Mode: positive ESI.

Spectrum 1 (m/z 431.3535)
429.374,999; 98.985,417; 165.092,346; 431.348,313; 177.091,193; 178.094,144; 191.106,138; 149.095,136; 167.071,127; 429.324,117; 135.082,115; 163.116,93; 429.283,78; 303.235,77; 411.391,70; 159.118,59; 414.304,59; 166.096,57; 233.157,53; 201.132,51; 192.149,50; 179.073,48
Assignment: Ion formula probably C28H47O3+. Some main peaks are unassigned, so the spectrum may be mixed. RT = 550 s

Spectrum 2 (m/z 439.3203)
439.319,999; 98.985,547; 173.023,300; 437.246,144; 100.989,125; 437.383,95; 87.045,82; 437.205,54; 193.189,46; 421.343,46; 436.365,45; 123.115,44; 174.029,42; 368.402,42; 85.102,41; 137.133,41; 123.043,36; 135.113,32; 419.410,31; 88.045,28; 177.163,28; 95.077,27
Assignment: Ion formula probably C27H44NaO3+. This ion alone may not settle the call. RT = 551 s

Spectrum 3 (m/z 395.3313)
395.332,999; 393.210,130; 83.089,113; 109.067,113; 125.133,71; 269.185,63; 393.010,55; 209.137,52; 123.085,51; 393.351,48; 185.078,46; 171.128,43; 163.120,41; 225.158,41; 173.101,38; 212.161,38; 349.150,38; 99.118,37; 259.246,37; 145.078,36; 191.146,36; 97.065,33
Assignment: Low-mass fragments fit 125.133 C9H17+. No confident formula. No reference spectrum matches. RT = 551 s

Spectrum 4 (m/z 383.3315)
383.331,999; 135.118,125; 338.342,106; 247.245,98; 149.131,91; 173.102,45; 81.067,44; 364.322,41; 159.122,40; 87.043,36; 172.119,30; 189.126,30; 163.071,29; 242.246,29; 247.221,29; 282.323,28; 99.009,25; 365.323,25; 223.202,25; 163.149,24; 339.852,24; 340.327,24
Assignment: The ion is C27H43O+. RT = 551 s

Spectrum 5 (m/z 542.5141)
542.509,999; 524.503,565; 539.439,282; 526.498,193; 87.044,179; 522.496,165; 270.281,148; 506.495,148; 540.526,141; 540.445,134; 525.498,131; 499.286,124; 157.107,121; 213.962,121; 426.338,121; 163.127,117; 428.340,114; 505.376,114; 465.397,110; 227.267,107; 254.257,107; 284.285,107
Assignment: Mass differences fit H2O to 524.503, 2 H2O to 506.495. Low-mass fragments fit 87.044 C4H7O2+. No confident formula. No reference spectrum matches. RT = 551 s

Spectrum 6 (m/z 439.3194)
439.319,999 <C22H48O6P+ precursor>; 98.985,654 <H4O4P+>; 173.022,376 <C3H10O6P+>; 437.239,237; 87.046,100; 268.168,65; 160.049,62; 171.115,62; 109.106,60; 81.067,57; 436.457,48; 88.041,44; 385.199,44; 100.990,43; 123.121,38; 213.164,38 <C16H21+>; 145.077,37; 164.068,37; 240.155,37; 437.187,37; 386.387,35; 394.315,35
Assignment: Ion formula probably C22H48O6P+. (p = 0.68). RT = 552 s.
Possible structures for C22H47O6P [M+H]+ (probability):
bis(1-octoxypropan-2-yl) hydrogen phosphate, CCCCCCCCOCC(C)OP(=O)(O)OC(C)COCCCCCCCC: 7%
1-(2-octadecoxyethoxy)ethyl dihydrogen phosphate, CCCCCCCCCCCCCCCCCCOCCOC(C)OP(=O)(O)O: 3%
something else: 90%

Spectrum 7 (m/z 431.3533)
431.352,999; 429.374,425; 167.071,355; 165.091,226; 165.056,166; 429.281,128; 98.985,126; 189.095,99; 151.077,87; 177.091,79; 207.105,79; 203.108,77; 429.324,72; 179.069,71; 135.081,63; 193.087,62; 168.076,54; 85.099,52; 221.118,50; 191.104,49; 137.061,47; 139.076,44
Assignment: The ion is C28H47O3+. This scan alone may not settle the call. RT = 554 s

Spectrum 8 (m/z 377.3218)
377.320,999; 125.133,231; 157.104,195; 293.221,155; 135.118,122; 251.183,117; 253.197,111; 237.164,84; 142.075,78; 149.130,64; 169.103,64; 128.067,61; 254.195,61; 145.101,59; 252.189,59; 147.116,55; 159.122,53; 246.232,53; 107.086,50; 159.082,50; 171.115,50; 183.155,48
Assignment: Ion formula probably C28H41+. RT = 554 s

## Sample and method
Species: Homo sapiens
Mass spectrometer: maXis
Study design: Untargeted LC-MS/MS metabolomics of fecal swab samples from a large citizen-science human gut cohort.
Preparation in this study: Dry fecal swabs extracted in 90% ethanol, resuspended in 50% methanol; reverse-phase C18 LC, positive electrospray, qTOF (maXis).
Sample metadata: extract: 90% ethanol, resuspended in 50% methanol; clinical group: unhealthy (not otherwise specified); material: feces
Project: AmericanGut3K dataset
MassIVE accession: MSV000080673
